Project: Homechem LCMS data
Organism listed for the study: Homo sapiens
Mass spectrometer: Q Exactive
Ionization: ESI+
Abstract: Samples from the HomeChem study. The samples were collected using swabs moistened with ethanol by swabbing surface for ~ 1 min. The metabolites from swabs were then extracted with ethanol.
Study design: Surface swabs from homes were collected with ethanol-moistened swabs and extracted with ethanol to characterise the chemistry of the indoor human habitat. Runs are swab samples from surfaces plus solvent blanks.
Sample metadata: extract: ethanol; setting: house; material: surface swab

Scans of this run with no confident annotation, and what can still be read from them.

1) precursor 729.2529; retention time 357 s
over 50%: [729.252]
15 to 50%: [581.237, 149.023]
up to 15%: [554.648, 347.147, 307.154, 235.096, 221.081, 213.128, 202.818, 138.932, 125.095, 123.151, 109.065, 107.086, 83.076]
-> Tentative formulas, best first: C40H41O13+ 0.40. Small ions: 109.065 C7H9O+, 107.086 C8H11+.

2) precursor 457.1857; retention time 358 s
over 50%: [149.023 [C8H5O3+]]
15 to 50%: [235.097 [C13H15O4+], 125.096, 121.101, 109.101 [C8H13+], 107.085 [C8H11+], 95.085 [C7H11+], 93.070 [C7H9+], 81.070 [C6H9+]]
up to 15%: [159.117 [C12H15+], 149.096 [C10H13O+], 147.117 [C11H15+], 145.100 [C11H13+], 135.117 [C10H15+], 133.101, 119.086 [C9H11+], 105.070 [C8H9+], 99.080 [C6H11O+], 97.101 [C7H13+], 91.054 [C7H7+], 83.086 [C6H11+], 79.054 [C6H7+]]
-> Ion formula probably C25H29O8+. Estimated probability 0.70.

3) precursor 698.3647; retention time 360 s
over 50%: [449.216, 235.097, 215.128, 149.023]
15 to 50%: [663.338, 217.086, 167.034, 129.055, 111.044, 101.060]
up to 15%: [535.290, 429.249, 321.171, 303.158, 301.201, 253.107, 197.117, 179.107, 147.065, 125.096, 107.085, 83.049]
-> Tentative formulas, best first: C37H52N3O10+ 0.16. Small ions: 129.055 C6H9O3+, 111.044 C6H7O2+, 107.085 C8H11+, 101.060 C5H9O2+, 83.049 C5H7O+.
